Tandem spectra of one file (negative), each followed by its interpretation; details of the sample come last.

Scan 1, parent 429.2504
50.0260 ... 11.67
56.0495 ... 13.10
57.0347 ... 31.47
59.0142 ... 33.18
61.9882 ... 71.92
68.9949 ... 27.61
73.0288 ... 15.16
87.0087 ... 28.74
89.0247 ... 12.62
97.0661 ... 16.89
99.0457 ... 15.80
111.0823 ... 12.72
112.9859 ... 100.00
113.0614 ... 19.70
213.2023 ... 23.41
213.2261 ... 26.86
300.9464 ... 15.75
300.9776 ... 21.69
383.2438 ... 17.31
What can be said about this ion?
Tentative composition C22H37O8-. Another ion of the same compound would help confirm this. Much of the strong signal is not assigned to this ion. The spectrum may be mixed. It comes off at 2.1 min. Energy setting: 28.

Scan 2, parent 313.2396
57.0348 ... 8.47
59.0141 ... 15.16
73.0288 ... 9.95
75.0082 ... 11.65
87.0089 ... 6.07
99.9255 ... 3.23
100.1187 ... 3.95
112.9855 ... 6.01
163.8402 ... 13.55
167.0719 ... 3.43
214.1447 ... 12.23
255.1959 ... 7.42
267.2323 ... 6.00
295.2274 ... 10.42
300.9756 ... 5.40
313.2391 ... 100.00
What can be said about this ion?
Tentative composition C18H33O4-. Estimated probability 0.80. The spectrum may be mixed. It comes off at 2.1 min. Energy setting: 28.

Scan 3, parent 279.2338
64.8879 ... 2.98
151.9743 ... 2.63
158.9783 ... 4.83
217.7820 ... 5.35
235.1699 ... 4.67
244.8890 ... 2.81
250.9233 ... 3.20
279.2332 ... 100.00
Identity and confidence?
Tentative composition C18H31O2-. It comes off at 2.1 min. Energy setting: 28.

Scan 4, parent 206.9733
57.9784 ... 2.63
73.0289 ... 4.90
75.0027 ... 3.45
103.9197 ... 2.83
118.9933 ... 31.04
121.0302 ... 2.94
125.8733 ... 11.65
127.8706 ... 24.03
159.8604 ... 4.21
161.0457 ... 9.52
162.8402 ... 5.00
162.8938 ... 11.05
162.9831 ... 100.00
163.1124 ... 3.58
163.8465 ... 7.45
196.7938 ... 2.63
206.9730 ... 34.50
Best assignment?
Likely inorganic or metal-containing ion. Estimated probability 0.80. The spectrum may be mixed. It comes off at 2.1 min. Energy setting: 28.

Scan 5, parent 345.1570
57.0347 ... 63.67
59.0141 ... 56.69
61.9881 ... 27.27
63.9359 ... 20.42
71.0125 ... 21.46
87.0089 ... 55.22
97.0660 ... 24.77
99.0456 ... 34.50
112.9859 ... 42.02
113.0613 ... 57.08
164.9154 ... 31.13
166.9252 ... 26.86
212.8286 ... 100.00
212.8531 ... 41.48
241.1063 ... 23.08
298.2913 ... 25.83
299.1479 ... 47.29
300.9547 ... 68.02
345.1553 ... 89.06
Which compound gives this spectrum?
By mass alone: 113.0613 C6H9O2-, 59.0141 C2H3O2-, 57.0347 C3H5O-. The spectrum may be mixed. It comes off at 2.1 min. Energy setting: 28.

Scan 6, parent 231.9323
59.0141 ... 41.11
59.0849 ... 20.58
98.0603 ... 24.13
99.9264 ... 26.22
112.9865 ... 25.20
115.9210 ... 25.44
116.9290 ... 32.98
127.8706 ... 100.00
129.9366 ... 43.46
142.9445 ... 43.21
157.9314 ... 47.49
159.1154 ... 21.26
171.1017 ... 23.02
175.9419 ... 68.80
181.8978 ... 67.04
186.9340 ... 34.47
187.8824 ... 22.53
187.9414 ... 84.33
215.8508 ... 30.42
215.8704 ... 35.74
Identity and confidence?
Likely inorganic or metal-containing ion. Estimated probability 0.80. It comes off at 2.1 min. Energy setting: 28.

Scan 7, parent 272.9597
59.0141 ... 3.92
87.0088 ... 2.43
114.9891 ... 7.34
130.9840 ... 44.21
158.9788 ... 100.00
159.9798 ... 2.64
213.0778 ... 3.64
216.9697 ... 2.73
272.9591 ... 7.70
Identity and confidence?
Likely inorganic or metal-containing ion. Estimated probability 0.80. It comes off at 2.1 min. Energy setting: 28.

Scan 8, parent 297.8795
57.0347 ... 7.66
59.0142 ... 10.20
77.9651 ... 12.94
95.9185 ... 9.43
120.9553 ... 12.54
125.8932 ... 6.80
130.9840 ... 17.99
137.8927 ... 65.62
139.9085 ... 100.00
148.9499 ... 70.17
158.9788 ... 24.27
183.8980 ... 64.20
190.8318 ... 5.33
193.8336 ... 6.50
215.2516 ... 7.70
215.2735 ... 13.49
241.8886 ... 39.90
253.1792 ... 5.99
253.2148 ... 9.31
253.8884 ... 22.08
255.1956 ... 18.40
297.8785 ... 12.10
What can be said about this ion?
Likely inorganic or metal-containing ion. Estimated probability 0.80. The spectrum may be mixed. It comes off at 2.1 min. Energy setting: 28.

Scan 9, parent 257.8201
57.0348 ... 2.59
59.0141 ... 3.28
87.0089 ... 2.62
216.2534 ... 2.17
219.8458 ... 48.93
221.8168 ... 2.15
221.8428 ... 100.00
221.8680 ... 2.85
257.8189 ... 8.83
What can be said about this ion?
Likely inorganic or metal-containing ion. Estimated probability 0.80. It comes off at 2.1 min. Energy setting: 28.

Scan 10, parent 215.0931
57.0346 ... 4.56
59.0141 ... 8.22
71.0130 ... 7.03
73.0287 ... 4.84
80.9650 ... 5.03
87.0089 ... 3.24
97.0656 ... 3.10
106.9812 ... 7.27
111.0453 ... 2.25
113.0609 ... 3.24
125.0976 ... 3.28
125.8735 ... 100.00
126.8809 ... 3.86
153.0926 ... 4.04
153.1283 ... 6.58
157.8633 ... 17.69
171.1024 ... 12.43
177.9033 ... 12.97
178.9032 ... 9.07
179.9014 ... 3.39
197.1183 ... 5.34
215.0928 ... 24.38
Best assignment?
Tentative composition C10H15O5-. The spectrum may be mixed. It comes off at 2.1 min. Energy setting: 28.

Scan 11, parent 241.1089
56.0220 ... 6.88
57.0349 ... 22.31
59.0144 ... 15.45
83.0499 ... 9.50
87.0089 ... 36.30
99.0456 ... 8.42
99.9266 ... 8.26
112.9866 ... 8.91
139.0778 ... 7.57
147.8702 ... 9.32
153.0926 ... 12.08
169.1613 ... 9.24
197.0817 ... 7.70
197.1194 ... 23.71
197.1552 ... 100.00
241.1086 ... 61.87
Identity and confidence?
Tentative composition C12H17O5-. Estimated probability 0.51. The spectrum may be mixed. It comes off at 2.2 min. Energy setting: 28.

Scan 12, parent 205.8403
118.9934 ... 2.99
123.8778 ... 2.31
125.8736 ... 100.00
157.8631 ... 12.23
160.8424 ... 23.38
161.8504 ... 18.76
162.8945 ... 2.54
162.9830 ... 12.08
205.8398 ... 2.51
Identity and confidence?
Likely inorganic or metal-containing ion. Estimated probability 0.80. It comes off at 2.2 min. Energy setting: 28.

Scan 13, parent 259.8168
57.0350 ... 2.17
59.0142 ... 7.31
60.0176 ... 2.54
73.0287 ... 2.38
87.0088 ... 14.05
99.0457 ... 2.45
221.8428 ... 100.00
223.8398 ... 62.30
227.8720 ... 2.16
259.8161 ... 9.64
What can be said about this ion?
Likely inorganic or metal-containing ion. Estimated probability 0.80. The spectrum may be mixed. It comes off at 2.2 min. Energy setting: 28.

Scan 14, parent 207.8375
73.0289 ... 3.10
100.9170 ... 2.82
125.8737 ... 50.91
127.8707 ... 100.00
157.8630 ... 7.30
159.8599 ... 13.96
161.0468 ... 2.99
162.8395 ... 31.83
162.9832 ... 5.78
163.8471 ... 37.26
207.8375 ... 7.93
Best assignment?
Likely inorganic or metal-containing ion. Estimated probability 0.80. The spectrum may be mixed. It comes off at 2.2 min. Energy setting: 28.

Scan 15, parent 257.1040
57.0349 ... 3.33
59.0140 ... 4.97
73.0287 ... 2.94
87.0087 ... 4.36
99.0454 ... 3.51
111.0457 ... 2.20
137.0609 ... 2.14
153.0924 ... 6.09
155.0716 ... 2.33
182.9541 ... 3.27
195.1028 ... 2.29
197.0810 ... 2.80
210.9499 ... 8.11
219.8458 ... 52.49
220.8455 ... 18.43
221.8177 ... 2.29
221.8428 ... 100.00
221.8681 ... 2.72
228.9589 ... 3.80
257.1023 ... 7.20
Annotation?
Tentative composition C12H17O6-. Another ion of the same compound would help confirm this. Much of the strong signal is not assigned to this ion. The spectrum may be mixed. It comes off at 2.2 min. Energy setting: 28.

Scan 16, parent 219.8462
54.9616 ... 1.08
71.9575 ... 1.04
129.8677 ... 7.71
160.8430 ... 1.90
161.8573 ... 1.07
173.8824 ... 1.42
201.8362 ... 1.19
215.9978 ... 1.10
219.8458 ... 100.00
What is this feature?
Likely inorganic or metal-containing ion. A better scan would help confirm this. Estimated probability 0.78. It comes off at 2.2 min. Energy setting: 28.

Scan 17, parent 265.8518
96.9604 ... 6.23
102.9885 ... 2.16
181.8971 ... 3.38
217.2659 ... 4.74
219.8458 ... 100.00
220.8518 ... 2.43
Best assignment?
Likely inorganic or metal-containing ion. Estimated probability 0.80. It comes off at 2.2 min. Energy setting: 28.

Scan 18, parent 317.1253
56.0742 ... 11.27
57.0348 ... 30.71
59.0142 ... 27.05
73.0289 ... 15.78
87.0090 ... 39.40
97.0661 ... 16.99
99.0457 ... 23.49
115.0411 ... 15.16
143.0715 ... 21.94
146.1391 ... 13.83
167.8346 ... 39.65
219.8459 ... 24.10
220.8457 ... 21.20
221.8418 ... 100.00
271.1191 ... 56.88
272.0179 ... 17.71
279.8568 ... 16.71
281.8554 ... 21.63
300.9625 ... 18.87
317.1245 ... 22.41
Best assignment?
Tentative composition C14H21O8-. The spectrum may be mixed. It comes off at 2.2 min. Energy setting: 28.

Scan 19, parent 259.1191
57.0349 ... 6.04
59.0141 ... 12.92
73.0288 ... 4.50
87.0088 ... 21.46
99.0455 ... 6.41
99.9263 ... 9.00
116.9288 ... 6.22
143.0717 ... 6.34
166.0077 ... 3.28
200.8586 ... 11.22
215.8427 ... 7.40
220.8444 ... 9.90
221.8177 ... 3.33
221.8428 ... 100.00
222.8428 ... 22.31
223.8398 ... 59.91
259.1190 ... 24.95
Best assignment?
Tentative composition C12H19O6-. The call may need more than this one scan. Much of the strong signal is not assigned to this ion. The spectrum may be mixed. It comes off at 2.2 min. Energy setting: 28.

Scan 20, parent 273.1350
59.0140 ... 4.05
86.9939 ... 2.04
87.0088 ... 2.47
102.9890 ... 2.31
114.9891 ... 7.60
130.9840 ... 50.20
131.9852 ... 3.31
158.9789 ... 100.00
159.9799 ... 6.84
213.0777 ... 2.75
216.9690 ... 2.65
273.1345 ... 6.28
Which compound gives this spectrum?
Tentative composition C13H21O6-. The call may need more than this one scan. Much of the strong signal is not assigned to this ion. The spectrum may be mixed. It comes off at 2.2 min. Energy setting: 28.

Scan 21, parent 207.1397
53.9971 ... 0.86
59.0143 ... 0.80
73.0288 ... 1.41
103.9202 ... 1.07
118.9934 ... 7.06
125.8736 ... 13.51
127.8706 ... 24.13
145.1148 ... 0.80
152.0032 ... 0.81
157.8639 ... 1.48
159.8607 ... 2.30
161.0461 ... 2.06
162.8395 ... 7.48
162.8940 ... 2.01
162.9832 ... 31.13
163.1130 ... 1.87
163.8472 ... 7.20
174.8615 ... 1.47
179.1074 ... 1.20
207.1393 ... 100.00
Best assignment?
Likely inorganic or metal-containing ion. Estimated probability 0.80. The spectrum may be mixed. It comes off at 2.3 min. Energy setting: 28.

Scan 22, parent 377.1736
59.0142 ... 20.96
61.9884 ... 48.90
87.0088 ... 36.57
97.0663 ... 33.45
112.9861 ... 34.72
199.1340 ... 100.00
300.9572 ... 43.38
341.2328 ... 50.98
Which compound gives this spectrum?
By mass alone: 97.0663 C6H9O-, 87.0088 C3H3O3-, 59.0142 C2H3O2-. The spectrum may be mixed. It comes off at 2.3 min. Energy setting: 28.

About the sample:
Organism: Mus musculus
Acquired on: Thermo Q Exactive HF hybrid Orbitrap
Sample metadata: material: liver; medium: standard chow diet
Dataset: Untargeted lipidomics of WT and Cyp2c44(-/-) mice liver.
